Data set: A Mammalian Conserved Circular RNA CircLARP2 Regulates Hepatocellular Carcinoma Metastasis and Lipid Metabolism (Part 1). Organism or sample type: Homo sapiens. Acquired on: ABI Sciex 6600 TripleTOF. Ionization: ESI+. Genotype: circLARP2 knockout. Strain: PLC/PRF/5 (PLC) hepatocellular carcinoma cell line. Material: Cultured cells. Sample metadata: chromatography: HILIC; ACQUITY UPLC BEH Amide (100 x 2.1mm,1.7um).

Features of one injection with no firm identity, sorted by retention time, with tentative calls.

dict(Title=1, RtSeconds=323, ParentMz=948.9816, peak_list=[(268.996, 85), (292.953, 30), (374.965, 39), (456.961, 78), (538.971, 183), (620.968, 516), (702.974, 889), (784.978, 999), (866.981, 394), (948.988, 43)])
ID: Probably not a sample metabolite as such: salt cluster ion, C20H33O24Na11K+.

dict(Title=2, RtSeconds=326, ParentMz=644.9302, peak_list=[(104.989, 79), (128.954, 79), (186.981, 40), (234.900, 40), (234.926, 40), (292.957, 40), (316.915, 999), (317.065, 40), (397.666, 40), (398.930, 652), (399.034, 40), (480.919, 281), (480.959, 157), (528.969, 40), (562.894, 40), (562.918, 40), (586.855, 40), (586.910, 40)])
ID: Reads as inorganic or metal-containing ion.

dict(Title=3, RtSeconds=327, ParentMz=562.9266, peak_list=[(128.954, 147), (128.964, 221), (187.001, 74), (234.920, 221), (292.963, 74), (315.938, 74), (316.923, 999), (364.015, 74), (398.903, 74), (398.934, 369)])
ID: Reads as inorganic or metal-containing ion.

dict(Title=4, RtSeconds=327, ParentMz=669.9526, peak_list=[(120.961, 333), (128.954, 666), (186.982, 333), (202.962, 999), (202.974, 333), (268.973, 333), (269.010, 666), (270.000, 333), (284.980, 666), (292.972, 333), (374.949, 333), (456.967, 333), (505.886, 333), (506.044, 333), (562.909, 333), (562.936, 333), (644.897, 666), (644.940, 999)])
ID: Reads as inorganic or metal-containing ion.

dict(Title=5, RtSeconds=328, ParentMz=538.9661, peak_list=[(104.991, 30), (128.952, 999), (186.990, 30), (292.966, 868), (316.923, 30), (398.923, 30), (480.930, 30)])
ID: Reads as inorganic or metal-containing ion.

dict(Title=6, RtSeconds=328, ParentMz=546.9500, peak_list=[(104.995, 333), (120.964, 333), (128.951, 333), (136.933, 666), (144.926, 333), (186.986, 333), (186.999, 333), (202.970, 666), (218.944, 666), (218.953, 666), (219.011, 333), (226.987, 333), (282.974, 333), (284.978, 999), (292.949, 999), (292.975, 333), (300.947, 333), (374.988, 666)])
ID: Reads as inorganic or metal-containing ion.

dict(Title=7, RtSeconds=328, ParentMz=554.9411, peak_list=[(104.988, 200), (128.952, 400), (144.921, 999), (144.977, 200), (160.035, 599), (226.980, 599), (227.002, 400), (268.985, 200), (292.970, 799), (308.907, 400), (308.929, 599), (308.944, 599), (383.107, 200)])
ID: Reads as inorganic or metal-containing ion.

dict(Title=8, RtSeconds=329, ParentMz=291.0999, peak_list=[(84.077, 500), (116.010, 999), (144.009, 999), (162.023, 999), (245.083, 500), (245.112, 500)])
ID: C11H19N2O5S+; most likely C11H18N2O5S as [M+H]+. No structure assigned. Class: Carboxylic acids and derivatives. A better scan would help confirm this.

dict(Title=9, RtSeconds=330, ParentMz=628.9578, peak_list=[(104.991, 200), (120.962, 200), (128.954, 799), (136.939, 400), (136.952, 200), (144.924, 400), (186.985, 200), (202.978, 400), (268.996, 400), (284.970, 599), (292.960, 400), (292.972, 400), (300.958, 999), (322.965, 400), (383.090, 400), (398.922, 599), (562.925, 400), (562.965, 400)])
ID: Reads as inorganic or metal-containing ion.

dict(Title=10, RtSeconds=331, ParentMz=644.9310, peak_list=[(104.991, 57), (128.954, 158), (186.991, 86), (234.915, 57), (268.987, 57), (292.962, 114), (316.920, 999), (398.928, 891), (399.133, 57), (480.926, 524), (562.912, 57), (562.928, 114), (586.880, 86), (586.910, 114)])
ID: Reads as inorganic or metal-containing ion.

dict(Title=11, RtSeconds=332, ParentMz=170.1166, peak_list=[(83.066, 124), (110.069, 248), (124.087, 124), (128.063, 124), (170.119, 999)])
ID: Best ion formula, uncertain: C9H16NO2+.

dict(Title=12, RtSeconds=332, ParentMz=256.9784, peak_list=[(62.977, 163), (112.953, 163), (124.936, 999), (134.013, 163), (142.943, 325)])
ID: Reads as inorganic or metal-containing ion.

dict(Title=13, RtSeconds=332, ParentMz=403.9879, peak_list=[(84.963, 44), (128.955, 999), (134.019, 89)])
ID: Reads as inorganic or metal-containing ion.

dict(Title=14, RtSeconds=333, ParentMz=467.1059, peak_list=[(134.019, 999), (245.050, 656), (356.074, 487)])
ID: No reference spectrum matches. Tentative formulas, best first: C16H24N2O12P+ 0.11.

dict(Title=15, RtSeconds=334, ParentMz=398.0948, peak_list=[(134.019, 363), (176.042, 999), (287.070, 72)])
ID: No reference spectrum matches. Tentative formulas, best first: C12H21N3O10P+ 0.62. Top candidate: [M+H]+ of C12H20N3O10P.

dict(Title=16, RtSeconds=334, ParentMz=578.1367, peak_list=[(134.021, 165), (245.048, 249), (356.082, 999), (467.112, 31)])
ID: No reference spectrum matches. Tentative formulas, best first: C20H29NNaO17+ 0.15; C22H28NO17+ 0.13.

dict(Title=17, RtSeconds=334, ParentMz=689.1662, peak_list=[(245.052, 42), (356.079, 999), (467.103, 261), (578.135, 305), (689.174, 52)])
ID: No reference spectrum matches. Tentative formulas, best first: C25H38O20P+ 0.37.

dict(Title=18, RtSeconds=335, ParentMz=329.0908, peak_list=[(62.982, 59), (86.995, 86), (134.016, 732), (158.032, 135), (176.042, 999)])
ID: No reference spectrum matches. No confident formula.

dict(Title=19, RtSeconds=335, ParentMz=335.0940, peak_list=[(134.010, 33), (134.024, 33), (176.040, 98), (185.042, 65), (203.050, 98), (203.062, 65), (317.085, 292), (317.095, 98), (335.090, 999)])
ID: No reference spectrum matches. No confident formula. Neutral losses: H2O to 317.085.

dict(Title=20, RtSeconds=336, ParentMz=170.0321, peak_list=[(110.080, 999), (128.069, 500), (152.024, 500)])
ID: Composition C4H9KN3O2+; not identified further. This ion alone may not settle the call.

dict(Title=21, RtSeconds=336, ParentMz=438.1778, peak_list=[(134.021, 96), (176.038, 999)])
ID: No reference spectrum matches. Tentative formulas, best first: C20H29N3O6P+ 0.18.

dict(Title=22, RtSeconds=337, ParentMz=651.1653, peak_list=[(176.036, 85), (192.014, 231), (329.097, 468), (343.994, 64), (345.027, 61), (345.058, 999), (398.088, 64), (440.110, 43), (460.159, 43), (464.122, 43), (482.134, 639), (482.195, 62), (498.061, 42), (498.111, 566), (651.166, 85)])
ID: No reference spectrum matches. Tentative formulas, best first: C28H31N2O16+ 0.16.

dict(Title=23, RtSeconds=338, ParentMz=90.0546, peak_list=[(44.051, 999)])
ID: Composition C3H8NO2+; not identified further. May be an in-source fragment.

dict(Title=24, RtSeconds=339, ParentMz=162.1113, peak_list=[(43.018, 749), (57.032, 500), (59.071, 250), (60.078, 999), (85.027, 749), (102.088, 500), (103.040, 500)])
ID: Main product ions: 85.027 C4H5O2+, 57.032 C3H5O+, 43.018 C2H3O+. Composition C7H16NO3+; not identified further.

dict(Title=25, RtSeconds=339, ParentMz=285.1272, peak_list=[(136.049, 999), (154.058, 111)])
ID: Best ion formula, uncertain: C8H18N6NaO4+.
Structure candidates for C4H9N3O2 [2M+Na]+, most likely first: 3-Guanidinopropionic acid, NC(N)=NCCC(=O)O, p=0.23 | something else, p=0.77
